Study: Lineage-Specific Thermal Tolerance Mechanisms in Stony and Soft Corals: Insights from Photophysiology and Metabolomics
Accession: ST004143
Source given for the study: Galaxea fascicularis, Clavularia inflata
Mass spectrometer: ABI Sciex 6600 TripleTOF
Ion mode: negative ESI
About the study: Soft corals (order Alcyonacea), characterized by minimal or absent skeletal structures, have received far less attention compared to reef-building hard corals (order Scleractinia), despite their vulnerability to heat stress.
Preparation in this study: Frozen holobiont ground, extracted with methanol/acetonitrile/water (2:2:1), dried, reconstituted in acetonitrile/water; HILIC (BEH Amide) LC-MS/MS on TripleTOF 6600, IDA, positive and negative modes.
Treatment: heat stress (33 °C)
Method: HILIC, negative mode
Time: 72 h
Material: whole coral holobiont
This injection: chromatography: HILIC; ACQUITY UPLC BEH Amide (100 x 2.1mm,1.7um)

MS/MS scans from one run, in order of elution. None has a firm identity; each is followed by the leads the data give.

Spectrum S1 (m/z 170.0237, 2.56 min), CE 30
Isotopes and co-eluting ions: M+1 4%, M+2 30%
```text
92.025 = 47 (C4H2N3-)
107.037 = 204 (C4H3N4-)
134.047 = 1000 (C5H4N5-)
```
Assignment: [M+Cl]- of C5H5N5; best candidate, uncertain: Adenine, Nc1nc[nH]c2ncnc1-2.
Structure candidates, most likely first: Adenine, Nc1nc[nH]c2ncnc1-2 as [M+Cl]- 52% | 6-chloro-6,7-dihydro-3H-purin-2-amine, NC1=NC(Cl)c2[nH]cnc2N1 as [M-H]- 12% | 2-Aminopurine, Nc1ncc2[nH]cnc2n1 as [M+Cl]- 7% | none of these 29%

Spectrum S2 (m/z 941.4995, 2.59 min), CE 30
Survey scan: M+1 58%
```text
655.338 = 5
905.517 = 10 (C49H78O13P-)
938.481 = 5
941.507 = 1000
```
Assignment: A weak lead: PI 40:8, C49H79O13P, [M+Cl]-. Another ion of the same compound would help confirm this.

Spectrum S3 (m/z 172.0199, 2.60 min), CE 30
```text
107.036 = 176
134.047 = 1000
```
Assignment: Best ion formula, uncertain: C5H5ClN5-. The selected precursor is its M+2 isotope peak.

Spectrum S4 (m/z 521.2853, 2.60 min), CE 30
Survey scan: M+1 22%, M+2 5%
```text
152.995 = 63 (C3H6O5P-)
293.247 = 887 (C19H33O2-)
521.284 = 1000 (precursor)
```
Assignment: Ion C25H46O9P-, likely [M-H]- of C25H47O9P; structure open. Class: Glycerophospholipids.

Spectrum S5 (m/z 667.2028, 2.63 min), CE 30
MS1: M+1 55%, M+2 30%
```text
531.167 = 1000
563.193 = 95 (C31H31O10-)
607.185 = 668 (C32H31O12-)
667.210 = 76 (precursor)
```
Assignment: Best ion formula, uncertain: C34H35O14-.

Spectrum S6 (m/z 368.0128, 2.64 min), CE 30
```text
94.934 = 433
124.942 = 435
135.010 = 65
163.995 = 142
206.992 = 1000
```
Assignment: Likely inorganic or metal-containing ion. A better scan would help confirm this.

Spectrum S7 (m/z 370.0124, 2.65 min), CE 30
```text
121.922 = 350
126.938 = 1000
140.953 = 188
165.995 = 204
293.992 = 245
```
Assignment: Likely inorganic or metal-containing ion. A better scan would help confirm this.

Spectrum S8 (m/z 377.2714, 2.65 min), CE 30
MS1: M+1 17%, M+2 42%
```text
123.083 = 1000 (C8H11O-)
126.058 = 426
```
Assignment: Best ion formula, uncertain: C23H37O4-. A better scan would help confirm this.

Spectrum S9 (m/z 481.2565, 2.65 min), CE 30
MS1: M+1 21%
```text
152.997 = 199 (C3H6O5P-)
227.034 = 141
245.044 = 957
253.217 = 1000 (C16H29O2-)
407.210 = 50
481.255 = 953 (precursor)
```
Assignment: A weak lead: LPG 16:1, C22H43O9P, [M-H]-.

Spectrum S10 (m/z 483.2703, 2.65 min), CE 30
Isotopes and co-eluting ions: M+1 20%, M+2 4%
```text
152.994 = 43 (C3H6O5P-)
255.232 = 1000 (C16H31O2-)
483.275 = 545 (precursor)
```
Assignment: A weak lead: LPG 16:0, C22H45O9P, [M-H]-.

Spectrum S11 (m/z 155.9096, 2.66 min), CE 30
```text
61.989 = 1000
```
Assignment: Likely inorganic or metal-containing ion. A better scan would help confirm this.

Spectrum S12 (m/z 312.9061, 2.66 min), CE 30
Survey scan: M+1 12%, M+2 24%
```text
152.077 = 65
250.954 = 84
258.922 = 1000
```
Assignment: Likely inorganic or metal-containing ion. A better scan would help confirm this.

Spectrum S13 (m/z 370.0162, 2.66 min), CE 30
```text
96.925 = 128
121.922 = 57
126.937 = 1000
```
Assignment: Likely inorganic or metal-containing ion.

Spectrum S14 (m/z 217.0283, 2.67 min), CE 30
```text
59.014 = 1000 (C2H3O2-)
156.982 = 118
156.994 = 59
174.986 = 42
178.908 = 105
```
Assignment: Best ion formula, uncertain: C7H9N2O4S-. A better scan would help confirm this. The spectrum may be mixed.

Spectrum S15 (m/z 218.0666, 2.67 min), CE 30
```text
41.997 = 204
41.999 = 102 (CNO-)
43.020 = 259 (C2H3O-)
45.035 = 450 (C2H5O-)
56.013 = 679 (C2H2NO-)
59.015 = 636 (C2H3O2-)
72.008 = 67 (C2H2NO2-)
72.014 = 201
82.030 = 1000 (C4H4NO-)
84.008 = 578 (C3H2NO2-)
84.014 = 217
100.001 = 237
112.040 = 501 (C5H6NO2-)
```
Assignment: Ion C8H12NO6-, likely [M-H]- of C8H13NO6; structure open. Class: Carboxylic acids and derivatives.
Structure candidates for C8H13NO6 [M-H]-, most likely first: CCOC(=O)C(=O)NC(C(=O)O)C(C)O (in silico) 19% | none of these 81%

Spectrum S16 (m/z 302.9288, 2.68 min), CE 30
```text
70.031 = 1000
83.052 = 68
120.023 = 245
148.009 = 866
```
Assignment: Likely inorganic or metal-containing ion. A better scan would help confirm this. The spectrum may be mixed.

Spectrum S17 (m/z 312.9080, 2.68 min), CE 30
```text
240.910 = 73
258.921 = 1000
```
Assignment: Likely inorganic or metal-containing ion. A better scan would help confirm this.

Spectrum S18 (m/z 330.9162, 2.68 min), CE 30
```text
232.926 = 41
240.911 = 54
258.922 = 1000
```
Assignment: Likely metal adduct ion.

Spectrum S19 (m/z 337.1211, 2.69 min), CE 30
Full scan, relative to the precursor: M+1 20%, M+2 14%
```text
41.999 = 54 (CNO-)
46.995 = 191 (CH3S-)
99.055 = 167 (C4H7N2O-)
103.056 = 85 (C8H7-)
141.070 = 596 (C11H9-)
164.071 = 1000 (C9H10NO2-)
175.085 = 74
257.005 = 179
257.015 = 268
```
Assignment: Ion C16H21N2O4S-, likely [M-H]- of C16H22N2O4S; structure open. A better scan would help confirm this.
Structure candidates for C16H22N2O4S [M-H]-, most likely first: N-acetyl-methionyl-phenylalanine, CSCCC(NC(C)=O)C(=O)NC(Cc1ccccc1)C(=O)O 33% | CSCCCC(NC=O)C(=O)NC(Cc1ccccc1)C(=O)O (in silico) 4% | none of these 63%

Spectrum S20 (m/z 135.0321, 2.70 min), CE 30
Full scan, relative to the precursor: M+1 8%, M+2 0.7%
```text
65.014 = 528 (C3HN2-)
66.010 = 109
92.025 = 1000 (C4H2N3-)
99.925 = 119
106.028 = 53
133.015 = 46
135.030 = 61 (precursor)
```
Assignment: Ion C5H3N4O-, likely [M-H]- of C5H4N4O; structure open. Class: Imidazopyrimidines. A better scan would help confirm this.
Structure candidates for C5H4N4O [M-H]-, most likely first: Hypoxanthine, Oc1ncnc2nc[nH]c12 23% | Allopurinol, Oc1ncnc2n[nH]cc12 14% | 2-Hydroxypurine, O=c1ncc2[nH]cnc2[nH]1 4% | none of these 59%

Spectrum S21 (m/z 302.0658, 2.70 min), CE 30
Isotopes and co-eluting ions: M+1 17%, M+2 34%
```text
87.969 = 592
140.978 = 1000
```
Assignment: Composition C10H13ClN5O4-; not identified further. Another ion of the same compound would help confirm this. Some main peaks are unassigned, so the spectrum may be mixed.

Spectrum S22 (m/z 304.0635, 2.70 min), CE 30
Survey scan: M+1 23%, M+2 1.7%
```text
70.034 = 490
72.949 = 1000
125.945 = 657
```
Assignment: Likely inorganic or metal-containing ion. A better scan would help confirm this.
